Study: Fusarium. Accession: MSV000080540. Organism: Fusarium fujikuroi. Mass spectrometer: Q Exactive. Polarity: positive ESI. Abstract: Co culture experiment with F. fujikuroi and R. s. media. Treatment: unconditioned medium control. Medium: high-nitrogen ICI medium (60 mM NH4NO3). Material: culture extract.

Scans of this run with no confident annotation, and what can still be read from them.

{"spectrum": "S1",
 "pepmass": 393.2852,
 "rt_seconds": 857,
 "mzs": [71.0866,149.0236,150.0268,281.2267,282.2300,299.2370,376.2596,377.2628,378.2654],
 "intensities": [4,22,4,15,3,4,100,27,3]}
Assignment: Mass differences fit NH3 to 376.2596. Best ion formula, uncertain: C21H37N4O3+. (p = 0.64).
Structure candidates for C21H33N3O3 [M+NH4]+, most likely first: 25% CC(C)(C)C(=O)Nc1cc(NC(=O)C(C)(C)C)cc(NC(=O)C(C)(C)C)c1; 75% other

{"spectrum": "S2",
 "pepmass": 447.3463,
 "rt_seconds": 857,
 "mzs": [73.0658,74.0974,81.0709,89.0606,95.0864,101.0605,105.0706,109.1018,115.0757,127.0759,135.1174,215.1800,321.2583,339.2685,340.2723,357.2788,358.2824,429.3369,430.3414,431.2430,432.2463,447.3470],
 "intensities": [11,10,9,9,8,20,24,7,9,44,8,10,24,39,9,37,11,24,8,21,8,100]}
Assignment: Mass differences fit H2O to 429.3369. [M+H-H2O]+ of C28H48O5; probably CCC(O)COC(=O)CCC(C)C1CCC2C3CCC4CC(O)CCC4(C)C3CC(O)C12C or a near isomer. Likely class: Steroids and steroid derivatives. (p = 0.76).
Structure candidates for C28H48O5 [M+H-H2O]+, most likely first: 7% CCC(O)COC(=O)CCC(C)C1CCC2C3CCC4CC(O)CCC4(C)C3CC(O)C12C; 5% CCC(CO)OC(=O)CCC(C)C1CCC2C3CCC4CC(O)CCC4(C)C3CC(O)C12C; 5% CC(O)C(C)OC(=O)CCC(C)C1CCC2C3CCC4CC(O)CCC4(C)C3CC(O)C12C; 83% other

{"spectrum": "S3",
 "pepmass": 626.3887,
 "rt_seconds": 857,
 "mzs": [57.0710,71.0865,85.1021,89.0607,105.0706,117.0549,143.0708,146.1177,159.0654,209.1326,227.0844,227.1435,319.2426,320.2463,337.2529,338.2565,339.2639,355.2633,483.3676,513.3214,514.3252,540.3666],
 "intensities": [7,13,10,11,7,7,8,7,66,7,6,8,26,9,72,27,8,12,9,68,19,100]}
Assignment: Best ion formula, uncertain: C33H56NO10+. (p = 0.56)

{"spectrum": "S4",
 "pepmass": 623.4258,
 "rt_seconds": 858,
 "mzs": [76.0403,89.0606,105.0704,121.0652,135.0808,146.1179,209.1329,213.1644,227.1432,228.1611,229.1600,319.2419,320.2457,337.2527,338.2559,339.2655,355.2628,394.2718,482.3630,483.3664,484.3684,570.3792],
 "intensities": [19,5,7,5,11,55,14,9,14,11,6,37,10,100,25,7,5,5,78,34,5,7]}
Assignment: Best ion formula, uncertain: C34H59N2O8+. Likely class: Steroids and steroid derivatives. (p = 0.82)

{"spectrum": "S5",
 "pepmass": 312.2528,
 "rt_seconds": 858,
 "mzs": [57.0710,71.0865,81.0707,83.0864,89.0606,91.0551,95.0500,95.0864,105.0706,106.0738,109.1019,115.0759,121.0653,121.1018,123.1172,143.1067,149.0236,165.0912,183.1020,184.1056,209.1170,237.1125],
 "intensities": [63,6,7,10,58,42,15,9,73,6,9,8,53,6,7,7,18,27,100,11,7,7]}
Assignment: Tentatively NP-40, CC(C)(C)CC(C)(C)c1ccc(OCCOCCO)cc1 (C18H30O3, [M+NH4]+). (p = 0.51).
Structure candidates for C18H30O3 [M+NH4]+, most likely first: 51% NP-40, CC(C)(C)CC(C)(C)c1ccc(OCCOCCO)cc1; 4% 2-[2-[2-(2,4,4-trimethylpentan-2-yl)phenoxy]ethoxy]ethanol, CC(C)(C)CC(C)(C)c1ccccc1OCCOCCO; 45% other

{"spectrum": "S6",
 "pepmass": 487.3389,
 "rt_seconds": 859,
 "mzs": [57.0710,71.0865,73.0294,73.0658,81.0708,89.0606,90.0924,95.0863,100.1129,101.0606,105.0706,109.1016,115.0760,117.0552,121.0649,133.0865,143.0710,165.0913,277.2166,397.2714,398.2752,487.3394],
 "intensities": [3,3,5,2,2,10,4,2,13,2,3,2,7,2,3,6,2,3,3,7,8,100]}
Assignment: Ion formula C28H48NaO5+; adduct and structure open. Likely class: Steroids and steroid derivatives. Another ion of the same compound would help confirm this. (p = 0.97)

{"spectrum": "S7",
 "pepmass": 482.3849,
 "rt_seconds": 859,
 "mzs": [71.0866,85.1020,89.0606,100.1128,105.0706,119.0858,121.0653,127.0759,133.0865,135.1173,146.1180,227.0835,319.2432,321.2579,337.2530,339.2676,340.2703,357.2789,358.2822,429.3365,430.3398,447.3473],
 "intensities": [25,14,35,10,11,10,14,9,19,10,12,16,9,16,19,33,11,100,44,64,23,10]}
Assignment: Ion formula C28H52NO5+; adduct and structure open. Much of the strong signal is not assigned to this ion.

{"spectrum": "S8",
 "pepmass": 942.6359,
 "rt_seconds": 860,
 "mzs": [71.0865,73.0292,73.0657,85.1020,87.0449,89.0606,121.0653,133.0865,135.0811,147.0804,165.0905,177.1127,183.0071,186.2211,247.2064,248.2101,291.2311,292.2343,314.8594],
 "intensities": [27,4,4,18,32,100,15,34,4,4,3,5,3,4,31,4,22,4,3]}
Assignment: [M+NH4]+ of C47H88O17; a weak lead is CCCCCCCCCc1ccc(OCCOCCOCCOCCOCCOCCOCCOCCOCCOCCOCCOCCOCCOCCOCCOCCO)cc1 or something close to it. (p = 0.52).
Structure candidates for C47H88O17 [M+NH4]+, most likely first: 37% CCCCCCCCCc1ccc(OCCOCCOCCOCCOCCOCCOCCOCCOCCOCCOCCOCCOCCOCCOCCOCCO)cc1; 7% CCCCCCC(C)(C)c1ccc(OCCOCCOCCOCCOCCOCCOCCOCCOCCOCCOCCOCCOCCOCCOCCOCCO)cc1; 6% CCCCCC(C)(CC)c1ccc(OCCOCCOCCOCCOCCOCCOCCOCCOCCOCCOCCOCCOCCOCCOCCOCCO)cc1; 6% CCCC(C)(CC(C)C)c1ccc(OCCOCCOCCOCCOCCOCCOCCOCCOCCOCCOCCOCCOCCOCCOCCOCCO)cc1; 44% other

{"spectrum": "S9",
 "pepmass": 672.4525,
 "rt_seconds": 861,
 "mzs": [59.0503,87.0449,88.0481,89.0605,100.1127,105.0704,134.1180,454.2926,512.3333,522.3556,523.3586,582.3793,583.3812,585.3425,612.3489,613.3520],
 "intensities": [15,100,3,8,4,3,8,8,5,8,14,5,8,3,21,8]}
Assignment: Best ion formula, uncertain: C32H66NO13+. (p = 0.61).
Structure candidates for C32H62O13 [M+NH4]+, most likely first: 46% CCCCCCCCCC(=O)OCCOCCOCCOCCOCCOCCOCCOCCOCCOCCOC(C)=O; 54% other

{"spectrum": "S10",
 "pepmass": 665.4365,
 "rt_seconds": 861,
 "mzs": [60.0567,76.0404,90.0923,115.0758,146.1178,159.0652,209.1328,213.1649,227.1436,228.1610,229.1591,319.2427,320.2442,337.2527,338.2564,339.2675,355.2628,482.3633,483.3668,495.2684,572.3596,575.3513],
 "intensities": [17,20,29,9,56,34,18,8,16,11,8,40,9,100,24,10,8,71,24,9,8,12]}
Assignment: By mass alone: 146.1178 C7H16NO2+, 115.0758 C6H11O2+, 90.0923 C4H12NO+. Candidate ion formulas, none certain: C36H61N2O9+ (score 0.28, explains 89%).

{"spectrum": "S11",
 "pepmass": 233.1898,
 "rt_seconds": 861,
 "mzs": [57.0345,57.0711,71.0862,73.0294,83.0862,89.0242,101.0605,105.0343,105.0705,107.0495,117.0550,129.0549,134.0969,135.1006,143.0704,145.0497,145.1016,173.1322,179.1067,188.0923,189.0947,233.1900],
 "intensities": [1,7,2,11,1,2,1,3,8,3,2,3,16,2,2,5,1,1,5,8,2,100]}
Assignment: Best ion formula, uncertain: C16H25O+. The call may need more than this one scan.

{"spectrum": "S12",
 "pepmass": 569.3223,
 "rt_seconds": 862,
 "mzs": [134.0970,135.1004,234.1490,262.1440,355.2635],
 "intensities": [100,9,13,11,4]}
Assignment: Likely formula C32H44N2O7 ([M+H]+, ion C32H45N2O7+). Another ion of the same compound would help confirm this. (p = 0.78)

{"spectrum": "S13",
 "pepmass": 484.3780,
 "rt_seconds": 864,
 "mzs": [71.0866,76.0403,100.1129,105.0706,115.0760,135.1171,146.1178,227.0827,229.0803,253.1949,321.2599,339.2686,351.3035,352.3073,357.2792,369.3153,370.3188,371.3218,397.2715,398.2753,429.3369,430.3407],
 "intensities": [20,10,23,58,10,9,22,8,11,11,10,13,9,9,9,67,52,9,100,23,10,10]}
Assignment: Best ion formula, uncertain: C31H50NO3+. (p = 0.59)

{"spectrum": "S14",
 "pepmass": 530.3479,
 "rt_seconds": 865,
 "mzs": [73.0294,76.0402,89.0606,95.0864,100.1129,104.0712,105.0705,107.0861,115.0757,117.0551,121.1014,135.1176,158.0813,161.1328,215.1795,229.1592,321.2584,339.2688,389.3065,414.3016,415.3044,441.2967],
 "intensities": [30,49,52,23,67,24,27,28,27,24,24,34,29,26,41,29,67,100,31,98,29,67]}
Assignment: Best ion formula, uncertain: C31H48NO6+. (p = 0.65)

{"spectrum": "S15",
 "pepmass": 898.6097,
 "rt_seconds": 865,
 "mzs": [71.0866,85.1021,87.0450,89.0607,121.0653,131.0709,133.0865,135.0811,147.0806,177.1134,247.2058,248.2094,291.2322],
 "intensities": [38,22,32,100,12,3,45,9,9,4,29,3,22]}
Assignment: [M+NH4]+ of C45H84O16; a weak lead is CCCCCCCCCc1ccc(OCCOCCOCCOCCOCCOCCOCCOCCOCCOCCOCCOCCOCCOCCOCCO)cc1 or something close to it. (p = 0.52).
Structure candidates for C45H84O16 [M+NH4]+, most likely first: 39% CCCCCCCCCc1ccc(OCCOCCOCCOCCOCCOCCOCCOCCOCCOCCOCCOCCOCCOCCOCCO)cc1; 4% CCC(C)CCC(CC)c1ccc(OCCOCCOCCOCCOCCOCCOCCOCCOCCOCCOCCOCCOCCOCCOCCO)cc1; 57% other

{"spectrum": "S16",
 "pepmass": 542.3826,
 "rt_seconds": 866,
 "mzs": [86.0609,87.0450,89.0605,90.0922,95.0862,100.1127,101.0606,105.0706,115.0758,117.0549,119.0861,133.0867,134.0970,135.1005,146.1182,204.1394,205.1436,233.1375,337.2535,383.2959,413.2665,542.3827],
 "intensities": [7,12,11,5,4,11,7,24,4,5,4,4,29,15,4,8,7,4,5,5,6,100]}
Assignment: By mass alone: 134.0970 C9H12N+, 105.0706 C8H9+, 100.1127 C6H14N+, 89.0605 C4H9O2+, 87.0450 C4H7O2+. Often a marker: 89.0605 (polyethylene glycol unit); isomers are possible.

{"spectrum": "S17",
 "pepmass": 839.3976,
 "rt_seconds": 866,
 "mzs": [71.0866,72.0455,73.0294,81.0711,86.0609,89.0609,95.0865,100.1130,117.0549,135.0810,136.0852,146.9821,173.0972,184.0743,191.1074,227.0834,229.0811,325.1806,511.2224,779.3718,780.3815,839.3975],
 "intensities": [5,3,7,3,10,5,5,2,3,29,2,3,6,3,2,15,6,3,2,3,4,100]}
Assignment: By mass alone: 135.0810 C9H11O+, 117.0549 C5H9O3+, 100.1130 C6H14N+, 95.0865 C7H11+, 86.0609 C4H8NO+.

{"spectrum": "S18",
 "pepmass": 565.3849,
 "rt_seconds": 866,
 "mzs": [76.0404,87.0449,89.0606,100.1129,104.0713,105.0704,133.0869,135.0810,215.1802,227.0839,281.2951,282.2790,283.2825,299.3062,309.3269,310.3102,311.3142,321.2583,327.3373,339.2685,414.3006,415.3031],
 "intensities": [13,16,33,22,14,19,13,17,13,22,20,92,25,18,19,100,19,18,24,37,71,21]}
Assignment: Best ion formula, uncertain: C31H53N2O7+. Another ion of the same compound would help confirm this. (p = 0.73)

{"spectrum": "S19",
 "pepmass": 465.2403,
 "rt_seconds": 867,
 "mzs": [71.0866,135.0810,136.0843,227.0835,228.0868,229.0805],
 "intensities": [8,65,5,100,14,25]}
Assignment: [M+H]+ of C26H37ClO5; a weak lead is CCCCOCC(O)COc1ccc(C(C)(C)c2ccc(OCC(O)CCl)c(C)c2)cc1 or something close to it. Likely class: Benzene and substituted derivatives. (p = 0.51)

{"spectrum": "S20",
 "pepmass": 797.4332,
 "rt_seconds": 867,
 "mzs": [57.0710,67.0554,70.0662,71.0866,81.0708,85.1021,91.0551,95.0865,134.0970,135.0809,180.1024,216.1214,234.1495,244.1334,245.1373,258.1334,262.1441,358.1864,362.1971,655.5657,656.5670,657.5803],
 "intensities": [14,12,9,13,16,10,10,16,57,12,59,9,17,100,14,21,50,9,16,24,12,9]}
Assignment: By mass alone: 135.0809 C9H11O+, 134.0970 C9H12N+, 95.0865 C7H11+, 85.1021 C6H13+, 81.0708 C6H9+.

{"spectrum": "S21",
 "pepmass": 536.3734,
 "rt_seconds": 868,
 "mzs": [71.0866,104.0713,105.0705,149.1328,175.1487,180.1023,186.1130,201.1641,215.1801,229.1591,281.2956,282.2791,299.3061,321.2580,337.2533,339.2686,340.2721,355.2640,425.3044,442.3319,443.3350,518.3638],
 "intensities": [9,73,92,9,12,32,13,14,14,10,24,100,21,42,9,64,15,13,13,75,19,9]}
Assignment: Best ion formula, uncertain: C34H50NO4+. Another ion of the same compound would help confirm this. (p = 0.89)

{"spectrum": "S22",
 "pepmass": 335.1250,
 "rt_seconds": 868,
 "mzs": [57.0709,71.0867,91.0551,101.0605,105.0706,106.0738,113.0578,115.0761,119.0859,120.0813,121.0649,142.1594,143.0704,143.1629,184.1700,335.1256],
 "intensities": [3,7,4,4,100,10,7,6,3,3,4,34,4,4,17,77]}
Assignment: [M+Na]+ of C19H20O4; probably Benzyl butyl phthalate, CCCCOC(=O)c1ccccc1C(=O)OCc1ccccc1 or a near isomer. Likely class: Benzene and substituted derivatives. Another ion of the same compound would help confirm this. (p = 0.86)
